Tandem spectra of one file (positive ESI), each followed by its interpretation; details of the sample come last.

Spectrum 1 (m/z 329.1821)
strong (>30%): 72.0816 [C4H10N+] 116.0711 [C5H10NO2+] 186.1240 [C8H16N3O2+]
medium (5-30%): 70.0659 [C4H8N+] 127.0869 [C6H11N2O+] 141.1024 [C7H13N2O+] 169.0974 [C8H13N2O2+] 214.1189 [C9H16N3O3+]
weak (<5%): 86.0971 87.0560
Call: [M+H]+ of C14H24N4O5; a weak lead is Asn-Val-Pro, CC(C)C(NC(=O)C(N)CC(N)=O)C(=O)N1CCCC1C(=O)O or something close to it. Class: Carboxylic acids and derivatives. Estimated probability 0.62. Elutes at 1.3 min.
Candidates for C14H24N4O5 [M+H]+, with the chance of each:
  Asn-Val-Pro, CC(C)C(NC(=O)C(N)CC(N)=O)C(=O)N1CCCC1C(=O)O, p=62%
  not listed, p=38%

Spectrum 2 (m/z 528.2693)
strong (>30%): 70.0660 [C4H8N+] 86.0972 [C5H12N+] 116.0711 [C5H10NO2+] 236.1034 [C11H14N3O3+] 254.1138 [C11H16N3O4+] 377.1827
medium (5-30%): 110.0719 [C5H8N3+] 127.0871 [C6H11N2O+] 155.0819 [C7H11N2O2+] 183.1497 [C10H19N2O+] 187.1080 [C8H15N2O3+] 188.0827 [C10H10N3O+] 217.1188 [C9H17N2O4+] 218.0929 [C11H12N3O2+] 247.1564 [C13H19N4O+] 264.0986 [C12H14N3O4+] 349.1873 359.1722 [C17H27O8+]
Call: Ion formula probably C23H38N5O9+. This scan alone may not settle the call. Estimated probability 0.66. Elutes at 1.3 min.
Candidates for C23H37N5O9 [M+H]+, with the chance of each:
  CC(C)CC(NC(=O)C(Cc1cnc[nH]1)NCC(=O)C(O)C(O)C(O)CO)C(=O)N1CCCC1C(=O)O (in silico), p=9%
  CCC(C)C(NC(=O)C(Cc1cnc[nH]1)NCC(=O)C(O)C(O)C(O)CO)C(=O)N1CCCC1C(=O)O (in silico), p=3%
  not listed, p=88%

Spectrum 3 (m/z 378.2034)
strong (>30%): 72.0816 [C4H10N+] 116.0711 [C5H10NO2+] 136.0760 [C8H10NO+] 235.1445 [C13H19N2O2+]
medium (5-30%): 70.0660 [C4H8N+] 263.1395 [C14H19N2O3+]
weak (<5%): 279.1344
Call: [M+H]+ of C19H27N3O5; a weak lead is Tyr-Val-Pro, CC(C)C(NC(=O)C(N)Cc1ccc(O)cc1)C(=O)N1CCCC1C(=O)O or something close to it. Estimated probability 0.52. Elutes at 1.4 min.
Candidates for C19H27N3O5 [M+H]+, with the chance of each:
  Val-Tyr-Pro, CC(C)C(N)C(=O)NC(Cc1ccc(O)cc1)C(=O)N1CCCC1C(=O)O, p=27%
  Tyr-Val-Pro, CC(C)C(NC(=O)C(N)Cc1ccc(O)cc1)C(=O)N1CCCC1C(=O)O, p=20%
  not listed, p=53%

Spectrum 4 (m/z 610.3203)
strong (>30%): 70.0660 [C4H8N+] 187.1081 [C8H15N2O3+]
medium (5-30%): 72.0816 [C4H10N+] 86.0608 [C4H8NO+] 127.0870 [C6H11N2O+] 155.0818 [C7H11N2O2+] 171.0767 [C7H11N2O3+] 244.1295 [C10H18N3O4+] 268.1297 [C12H18N3O4+] 357.1770 [C15H25N4O6+] 454.2308 [C20H32N5O7+]
weak (<5%): 142.0501 211.1085 [C10H15N2O3+]
Call: Ion formula probably C27H44N7O9+. Class: Polypeptides. Estimated probability 0.72. Elutes at 1.4 min.

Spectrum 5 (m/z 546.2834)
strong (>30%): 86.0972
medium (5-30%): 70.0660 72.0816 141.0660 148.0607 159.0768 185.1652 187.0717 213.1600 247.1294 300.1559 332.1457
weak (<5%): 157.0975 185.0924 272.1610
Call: Low-mass fragments fit 159.0768 C6H11N2O3+, 141.0660 C6H9N2O2+, 86.0972 C5H12N+, 72.0816 C4H10N+, 70.0660 C4H8N+. No confident formula. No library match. Elutes at 1.3 min.

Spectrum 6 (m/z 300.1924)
strong (>30%): 70.0659 [C4H8N+] 86.0971 [C5H12N+] 116.0711 [C5H10NO2+] 157.1338 [C8H17N2O+]
medium (5-30%): 141.1024 [C7H13N2O+] 169.0974 [C8H13N2O2+] 185.1287 [C9H17N2O2+] 300.1921 [C14H26N3O4+ (precursor)]
weak (<5%): 203.1394 229.1550 [C11H21N2O3+]
Call: [M+H]+ of C14H25N3O4; a weak lead is Ala-Ile-Pro, CCC(C)C(NC(=O)C(C)N)C(=O)N1CCCC1C(=O)O or something close to it. Estimated probability 0.50. Elutes at 1.3 min.
Candidates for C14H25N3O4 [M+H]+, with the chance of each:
  Ala-Ile-Pro, CCC(C)C(NC(=O)C(C)N)C(=O)N1CCCC1C(=O)O, p=50%
  Ala-Leu-Pro, CC(C)CC(NC(=O)C(C)N)C(=O)N1CCCC1C(=O)O, p=4%
  Leu-Ala-Pro, CC(C)CC(N)C(=O)NC(C)C(=O)N1CCCC1C(=O)O, p=3%
  not listed, p=43%

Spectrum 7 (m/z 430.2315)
strong (>30%): 70.0660 [C4H8N+] 86.0608 [C4H8NO+] 171.0767 [C7H11N2O3+] 260.1246 [C10H18N3O5+] 302.1715 [C13H24N3O5+]
medium (5-30%): 68.0503 [C4H6N+] 84.0815 [C5H10N+] 86.0972 [C5H12N+] 114.0667 [C4H8N3O+] 127.0870 [C6H11N2O+] 129.1026 [C6H13N2O+] 143.0818 [C6H11N2O2+] 143.1181 [C7H15N2O+] 147.0767 [C5H11N2O3+] 155.0818 [C7H11N2O2+] 186.1241 [C8H16N3O2+] 189.0874 [C7H13N2O4+] 189.1235 [C8H17N2O3+]
Call: C18H32N5O7+; most likely C18H31N5O7 as [M+H]+. No structure assigned. Estimated probability 0.78. Elutes at 1.2 min.

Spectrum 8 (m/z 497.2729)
strong (>30%): 70.0659 [C4H8N+] 127.0870 [C6H11N2O+] 155.0818 [C7H11N2O2+] 230.1139 [C9H16N3O4+]
medium (5-30%): 86.0971 [C5H12N+] 133.0611 [C4H9N2O3+] 187.1081 [C8H15N2O3+] 213.0874 [C9H13N2O4+]
weak (<5%): 110.0718 188.0709 244.1297 [C10H18N3O4+]
Call: [M+H]+ of C22H36N6O7; a weak lead is CCC(C)C(NC(=O)C1CCCN1C(=O)CN)C(=O)N1CCCC1C(=O)NC(CC(N)=O)C(=O)O or something close to it. Estimated probability 0.52. Elutes at 1.3 min.
Candidates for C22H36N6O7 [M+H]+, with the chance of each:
  CCC(C)C(NC(=O)C1CCCN1C(=O)CN)C(=O)N1CCCC1C(=O)NC(CC(N)=O)C(=O)O, p=20%
  CC(C)CC(NC(=O)C1CCCN1C(=O)CN)C(=O)N1CCCC1C(=O)NC(CC(N)=O)C(=O)O (in silico), p=6%
  not listed, p=74%

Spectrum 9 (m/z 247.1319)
strong (>30%): 86.0971 [C5H12N+] 104.0534 116.0711 [C5H10NO2+] 132.1023 [C6H14NO2+] 201.1237 [C9H17N2O3+]
medium (5-30%): 56.0504 [C3H6N+] 61.0115 70.0296 [C3H4NO+] 70.0659 [C4H8N+] 74.0245 [C2H4NO2+] 88.0400 [C3H6NO2+] 141.1025 [C7H13N2O+] 166.0866 [C9H12NO2+] 183.1134 [C9H15N2O2+] 187.1080 [C8H15N2O3+] 199.1082 [C9H15N2O3+] 212.0921 [C10H14NO4+] 247.1300 [C10H19N2O5+ (precursor)]
Call: [M+H]+ of C10H18N2O5; a weak lead is aspartylleucine, CC(C)CC(NC(=O)C(N)CC(=O)O)C(=O)O or something close to it. Estimated probability 0.59. Elutes at 1.2 min.

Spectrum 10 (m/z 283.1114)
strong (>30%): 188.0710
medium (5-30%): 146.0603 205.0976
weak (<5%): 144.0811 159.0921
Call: Formula candidates: C13H19N2O3S+ (97% of fragment height). If right, neutral C13H18N2O3S, [M+H]+. Assuming C13H19N2O3S+: peaks explained: 205.0976 C11H13N2O2+, 188.0710 C11H10NO2+, 146.0603 C9H8NO+. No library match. Elutes at 1.4 min.

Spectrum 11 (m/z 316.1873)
strong (>30%): 70.0660 [C4H8N+] 116.0711 [C5H10NO2+] 173.1288 [C8H17N2O2+]
medium (5-30%): 86.0971 [C5H12N+] 201.1237 [C9H17N2O3+]
weak (<5%): 60.0453 72.0816 [C4H10N+] 87.0560 [C3H7N2O+] 128.1073 157.0975 [C7H13N2O2+] 185.0923 199.1809 [C11H23N2O+]
Call: [M+H]+ of C14H25N3O5; a weak lead is Ser-Leu-Pro, CC(C)CC(NC(=O)C(N)CO)C(=O)N1CCCC1C(=O)O or something close to it. Class: Carboxylic acids and derivatives. Estimated probability 0.52. Elutes at 1.3 min.
Candidates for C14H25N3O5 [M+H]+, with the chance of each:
  Ser-Ile-Pro, CCC(C)C(NC(=O)C(N)CO)C(=O)N1CCCC1C(=O)O, p=17%
  Ser-Leu-Pro, CC(C)CC(NC(=O)C(N)CO)C(=O)N1CCCC1C(=O)O, p=5%
  Ile-Ser-Pro, CCC(C)C(N)C(=O)NC(CO)C(=O)N1CCCC1C(=O)O, p=5%
  not listed, p=73%

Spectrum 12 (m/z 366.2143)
strong (>30%): 110.0718 [C5H8N3+] 223.1557 [C11H19N4O+] 251.1506 [C12H19N4O2+]
medium (5-30%): 70.0660 [C4H8N+] 86.0972 [C5H12N+] 116.0711 [C5H10NO2+] 120.0812 [C8H10N+] 136.0760 [C8H10NO+] 138.0665 [C6H8N3O+] 178.1342 [C10H16N3+] 191.1182 [C11H15N2O+] 206.1294 [C11H16N3O+] 223.1092 [C11H15N2O3+] 229.1550 [C11H21N2O3+] 366.2148 [C17H28N5O4+ (precursor)]
weak (<5%): 84.0815 166.0616 [C7H8N3O2+] 234.1240
Call: C17H28N5O4+; most likely C17H27N5O4 as [M+H]+. No structure assigned. Estimated probability 1.00. Elutes at 1.3 min.
Candidates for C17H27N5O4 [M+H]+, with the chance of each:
  CCC(C)C(NC(=O)C(N)Cc1cnc[nH]1)C(=O)N1CCCC1C(=O)O, p=17%
  CC(C)CC(NC(=O)C(N)Cc1cnc[nH]1)C(=O)N1CCCC1C(=O)O, p=16%
  not listed, p=67%

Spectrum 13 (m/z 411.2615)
strong (>30%): 70.0659 [C4H8N+] 213.1237 [C10H17N2O3+]
medium (5-30%): 72.0816 [C4H10N+] 116.0711 [C5H10NO2+] 171.1495 [C9H19N2O+]
Call: [M+H]+ of C20H34N4O5; probably CC(C)C(N)C(=O)NC(C(=O)N1CCCC1C(=O)N1CCCC1C(=O)O)C(C)C or a near isomer. Estimated probability 0.76. Elutes at 1.4 min.
Candidates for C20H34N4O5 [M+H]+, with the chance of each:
  CC(C)C(N)C(=O)NC(C(=O)N1CCCC1C(=O)N1CCCC1C(=O)O)C(C)C, p=76%
  not listed, p=24%

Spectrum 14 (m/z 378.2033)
strong (>30%): 72.0816 [C4H10N+] 116.0711 [C5H10NO2+] 136.0760 [C8H10NO+] 235.1444 [C13H19N2O2+]
medium (5-30%): 70.0659 [C4H8N+] 263.1394 [C14H19N2O3+]
weak (<5%): 279.1342
Call: [M+H]+ of C19H27N3O5; a weak lead is Tyr-Val-Pro, CC(C)C(NC(=O)C(N)Cc1ccc(O)cc1)C(=O)N1CCCC1C(=O)O or something close to it. Estimated probability 0.52. Elutes at 1.3 min.
Candidates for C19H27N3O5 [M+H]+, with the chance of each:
  Val-Tyr-Pro, CC(C)C(N)C(=O)NC(Cc1ccc(O)cc1)C(=O)N1CCCC1C(=O)O, p=27%
  Tyr-Val-Pro, CC(C)C(NC(=O)C(N)Cc1ccc(O)cc1)C(=O)N1CCCC1C(=O)O, p=20%
  not listed, p=53%

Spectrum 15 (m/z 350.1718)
strong (>30%): 70.0659 [C4H8N+] 116.0710 [C5H10NO2+] 136.0759 [C8H10NO+] 207.1131 [C11H15N2O2+]
medium (5-30%): 235.1081 [C12H15N2O3+]
weak (<5%): 86.0971 141.1024 [C7H13N2O+] 169.0974 173.1287
Call: [M+H]+ of C17H23N3O5; probably Ala-Tyr-Pro, CC(N)C(=O)NC(Cc1ccc(O)cc1)C(=O)N1CCCC1C(=O)O or a near isomer. Estimated probability 0.72. Elutes at 1.2 min.
Candidates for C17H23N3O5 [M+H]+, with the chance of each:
  Ala-Tyr-Pro, CC(N)C(=O)NC(Cc1ccc(O)cc1)C(=O)N1CCCC1C(=O)O, p=72%
  not listed, p=28%

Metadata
Sample origin: Bacteroides vulgatus
Mass spectrometer: Q Exactive
Sample metadata: extract: methanol-water 1:1; strain: ATCC 8482; time: 24 h; method: C18 reverse phase, positive ESI, Q Exactive; treatment: no chemical mixture (control)
Data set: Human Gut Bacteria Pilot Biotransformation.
